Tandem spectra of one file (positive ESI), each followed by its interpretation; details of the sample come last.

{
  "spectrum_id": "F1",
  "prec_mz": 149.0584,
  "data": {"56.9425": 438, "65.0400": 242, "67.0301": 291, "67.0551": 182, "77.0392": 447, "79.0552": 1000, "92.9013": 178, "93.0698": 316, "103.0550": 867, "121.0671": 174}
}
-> Low-mass fragments fit 93.0698 C7H9+, 79.0552 C6H7+, 77.0392 C6H5+, 67.0551 C5H7+.

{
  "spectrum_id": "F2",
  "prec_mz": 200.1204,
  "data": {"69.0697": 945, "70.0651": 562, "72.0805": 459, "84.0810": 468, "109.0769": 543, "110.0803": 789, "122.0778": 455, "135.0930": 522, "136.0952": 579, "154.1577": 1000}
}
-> Low-mass fragments fit 84.0810 C5H10N+, 72.0805 C4H10N+, 70.0651 C4H8N+, 69.0697 C5H9+. Often a marker: 84.0810 (lysine or pipecolate immonium), 70.0651 (proline immonium); isomers are possible.

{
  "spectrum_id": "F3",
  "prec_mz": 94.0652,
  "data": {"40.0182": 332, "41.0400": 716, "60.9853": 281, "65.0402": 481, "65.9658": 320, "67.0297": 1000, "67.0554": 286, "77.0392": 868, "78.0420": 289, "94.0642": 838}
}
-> Neutral losses: NH3 to 77.0392. Low-mass fragments fit 77.0392 C6H5+, 40.0182 C2H2N+.

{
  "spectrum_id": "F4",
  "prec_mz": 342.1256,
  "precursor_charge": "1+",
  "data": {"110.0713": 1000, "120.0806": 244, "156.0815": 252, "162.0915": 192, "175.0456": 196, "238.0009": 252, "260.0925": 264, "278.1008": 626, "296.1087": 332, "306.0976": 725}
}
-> Low-mass fragments fit 156.0815 C11H10N+, 120.0806 C8H10N+. Often a marker: 120.0806 (phenylalanine immonium); isomers are possible.

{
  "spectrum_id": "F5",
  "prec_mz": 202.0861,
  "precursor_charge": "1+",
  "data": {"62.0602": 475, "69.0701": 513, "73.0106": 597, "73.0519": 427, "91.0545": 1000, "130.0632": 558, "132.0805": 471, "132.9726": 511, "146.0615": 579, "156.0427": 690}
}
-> Ion formula probably C12H12NO2+.

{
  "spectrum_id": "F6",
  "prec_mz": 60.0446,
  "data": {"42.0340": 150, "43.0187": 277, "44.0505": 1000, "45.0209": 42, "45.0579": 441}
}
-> Composition C2H6NO+; not identified further.

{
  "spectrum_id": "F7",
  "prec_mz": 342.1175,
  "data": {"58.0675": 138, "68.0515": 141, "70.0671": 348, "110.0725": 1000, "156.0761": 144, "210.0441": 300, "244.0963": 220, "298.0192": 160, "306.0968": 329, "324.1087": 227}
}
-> Neutral losses: 2 H2O to 306.0968.

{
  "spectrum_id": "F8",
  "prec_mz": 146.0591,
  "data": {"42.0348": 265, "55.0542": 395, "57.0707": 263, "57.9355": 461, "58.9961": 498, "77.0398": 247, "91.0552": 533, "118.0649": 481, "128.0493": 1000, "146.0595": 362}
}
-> Ion formula probably C9H8NO+.

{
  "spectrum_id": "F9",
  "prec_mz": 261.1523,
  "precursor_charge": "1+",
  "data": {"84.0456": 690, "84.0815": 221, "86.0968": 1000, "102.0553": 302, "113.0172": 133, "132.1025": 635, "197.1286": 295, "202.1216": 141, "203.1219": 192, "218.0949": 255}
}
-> Low-mass fragments fit 132.1025 C6H14NO2+.

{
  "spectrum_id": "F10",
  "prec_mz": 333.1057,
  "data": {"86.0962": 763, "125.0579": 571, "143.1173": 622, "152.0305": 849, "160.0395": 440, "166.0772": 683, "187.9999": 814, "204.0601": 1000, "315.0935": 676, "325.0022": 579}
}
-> Neutral losses: H2O to 315.0935. Low-mass fragments fit 86.0962 C5H12N+. Often a marker: 86.0962 (leucine or isoleucine immonium); isomers are possible.

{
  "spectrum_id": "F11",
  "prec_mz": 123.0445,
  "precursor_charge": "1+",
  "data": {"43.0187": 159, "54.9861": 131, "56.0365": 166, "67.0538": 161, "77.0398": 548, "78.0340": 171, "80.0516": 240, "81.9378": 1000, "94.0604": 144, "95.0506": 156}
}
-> C7H7O2+; most likely C7H6O2 as [M+H]+. No structure assigned. Much of the strong signal is not assigned to this ion.

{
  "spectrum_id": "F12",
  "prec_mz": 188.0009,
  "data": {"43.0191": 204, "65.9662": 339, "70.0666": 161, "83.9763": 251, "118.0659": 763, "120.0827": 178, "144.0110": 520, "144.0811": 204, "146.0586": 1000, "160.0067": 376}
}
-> Neutral losses: CO to 160.0067, CO2 to 144.0110.

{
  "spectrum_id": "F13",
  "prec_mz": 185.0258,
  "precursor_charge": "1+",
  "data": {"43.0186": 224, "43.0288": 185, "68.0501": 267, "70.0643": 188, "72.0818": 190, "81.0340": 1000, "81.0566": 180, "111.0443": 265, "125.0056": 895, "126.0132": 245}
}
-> Neutral losses: C2H4O2 to 125.0056. Low-mass fragments fit 81.0340 C5H5O+, 43.0186 C2H3O+.

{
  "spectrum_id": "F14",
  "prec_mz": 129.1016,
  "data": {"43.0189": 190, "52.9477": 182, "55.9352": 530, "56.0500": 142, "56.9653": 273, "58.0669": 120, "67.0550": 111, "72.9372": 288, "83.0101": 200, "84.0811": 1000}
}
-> Composition C6H13N2O+; not identified further. Much of the strong signal is not assigned to this ion.

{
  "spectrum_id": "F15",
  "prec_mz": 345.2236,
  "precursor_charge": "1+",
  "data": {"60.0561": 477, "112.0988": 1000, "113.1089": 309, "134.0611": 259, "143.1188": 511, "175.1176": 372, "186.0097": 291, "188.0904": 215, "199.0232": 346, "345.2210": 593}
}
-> Low-mass fragments fit 143.1188 C7H15N2O+.

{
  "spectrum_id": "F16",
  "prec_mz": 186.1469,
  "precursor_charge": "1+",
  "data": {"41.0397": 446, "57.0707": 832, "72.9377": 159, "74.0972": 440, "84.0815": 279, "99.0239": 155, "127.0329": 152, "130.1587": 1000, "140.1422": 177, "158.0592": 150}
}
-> Neutral losses: CH2O2 to 140.1422. Low-mass fragments fit 140.1422 C9H18N+, 130.1587 C8H20N+, 74.0972 C4H12N+.

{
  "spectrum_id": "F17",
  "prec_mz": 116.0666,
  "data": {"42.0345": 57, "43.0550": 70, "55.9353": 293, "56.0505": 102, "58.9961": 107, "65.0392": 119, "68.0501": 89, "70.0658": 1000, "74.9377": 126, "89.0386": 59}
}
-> Low-mass fragments fit 43.0550 C3H7+.

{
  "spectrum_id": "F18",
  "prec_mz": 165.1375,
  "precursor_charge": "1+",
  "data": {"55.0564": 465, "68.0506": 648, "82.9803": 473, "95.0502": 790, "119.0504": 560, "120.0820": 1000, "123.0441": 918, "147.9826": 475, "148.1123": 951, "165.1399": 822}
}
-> Low-mass fragments fit 148.1123 C10H14N+.

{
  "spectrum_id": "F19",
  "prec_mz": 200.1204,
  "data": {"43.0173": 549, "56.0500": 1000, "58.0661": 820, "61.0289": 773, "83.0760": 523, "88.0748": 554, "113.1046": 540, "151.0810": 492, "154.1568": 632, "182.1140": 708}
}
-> Low-mass fragments fit 58.0661 C3H8N+, 56.0500 C3H6N+.

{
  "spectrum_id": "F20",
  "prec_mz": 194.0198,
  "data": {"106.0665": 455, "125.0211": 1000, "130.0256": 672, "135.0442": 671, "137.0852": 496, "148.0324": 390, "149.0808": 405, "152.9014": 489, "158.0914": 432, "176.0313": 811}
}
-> Unassigned.

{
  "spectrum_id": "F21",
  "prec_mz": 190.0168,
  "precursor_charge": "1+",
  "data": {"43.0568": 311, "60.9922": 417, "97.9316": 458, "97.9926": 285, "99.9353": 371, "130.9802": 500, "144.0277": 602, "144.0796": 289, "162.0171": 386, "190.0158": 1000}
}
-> Unknown.

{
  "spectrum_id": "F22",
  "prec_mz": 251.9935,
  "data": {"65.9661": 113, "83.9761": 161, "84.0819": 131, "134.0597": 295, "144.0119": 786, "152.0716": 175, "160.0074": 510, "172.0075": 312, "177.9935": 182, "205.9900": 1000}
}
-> Neutral losses: C2H2O3 to 177.9935.

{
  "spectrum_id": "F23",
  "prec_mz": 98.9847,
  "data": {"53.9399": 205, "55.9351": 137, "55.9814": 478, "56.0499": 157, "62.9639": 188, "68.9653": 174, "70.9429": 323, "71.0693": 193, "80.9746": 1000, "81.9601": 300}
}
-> Neutral losses: H2O to 80.9746, 2 H2O to 62.9639.

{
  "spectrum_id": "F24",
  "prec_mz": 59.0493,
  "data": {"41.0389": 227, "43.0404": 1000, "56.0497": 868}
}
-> C3H7O+; most likely C3H6O as [M+H]+. No structure assigned.

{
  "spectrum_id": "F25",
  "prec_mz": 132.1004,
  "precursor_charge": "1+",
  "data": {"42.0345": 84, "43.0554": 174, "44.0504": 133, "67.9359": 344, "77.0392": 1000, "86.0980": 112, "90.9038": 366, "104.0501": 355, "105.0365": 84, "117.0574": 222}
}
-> Not annotated.

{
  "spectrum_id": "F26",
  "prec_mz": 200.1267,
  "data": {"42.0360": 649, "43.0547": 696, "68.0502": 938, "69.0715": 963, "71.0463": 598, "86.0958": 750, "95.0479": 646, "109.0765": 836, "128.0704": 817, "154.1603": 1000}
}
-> Ion formula probably C10H18NO3+. This spectrum alone may not be enough to confirm it.

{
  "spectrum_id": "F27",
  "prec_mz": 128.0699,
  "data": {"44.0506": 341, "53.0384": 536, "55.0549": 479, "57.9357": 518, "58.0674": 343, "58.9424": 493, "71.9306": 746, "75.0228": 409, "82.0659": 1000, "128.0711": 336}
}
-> Ion formula probably C6H10NO2+.

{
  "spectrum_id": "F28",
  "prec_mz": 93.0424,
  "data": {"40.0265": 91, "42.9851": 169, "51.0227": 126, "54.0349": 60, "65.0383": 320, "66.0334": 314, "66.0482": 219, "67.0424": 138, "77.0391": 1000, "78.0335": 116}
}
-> Low-mass fragments fit 66.0334 C4H4N+, 54.0349 C3H4N+.

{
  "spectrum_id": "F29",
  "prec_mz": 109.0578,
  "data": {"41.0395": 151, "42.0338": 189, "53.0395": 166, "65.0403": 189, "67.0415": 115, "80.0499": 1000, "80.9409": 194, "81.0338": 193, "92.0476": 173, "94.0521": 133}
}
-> No confident match or formula.

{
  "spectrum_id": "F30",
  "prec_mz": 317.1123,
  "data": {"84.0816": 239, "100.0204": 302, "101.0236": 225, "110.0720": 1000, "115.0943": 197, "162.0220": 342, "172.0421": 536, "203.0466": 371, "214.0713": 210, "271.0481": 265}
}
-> Low-mass fragments fit 101.0236 C4H5O3+, 84.0816 C5H10N+. Often a marker: 84.0816 (lysine or pipecolate immonium); isomers are possible.

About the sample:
Organism or sample type: Homo sapiens
Instrument: 6545 Q-TOF LC/MS
Study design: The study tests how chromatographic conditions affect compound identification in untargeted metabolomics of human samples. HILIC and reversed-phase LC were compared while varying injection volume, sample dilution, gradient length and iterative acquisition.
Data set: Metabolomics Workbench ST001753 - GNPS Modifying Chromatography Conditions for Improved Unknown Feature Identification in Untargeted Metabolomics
Tags: GNPS
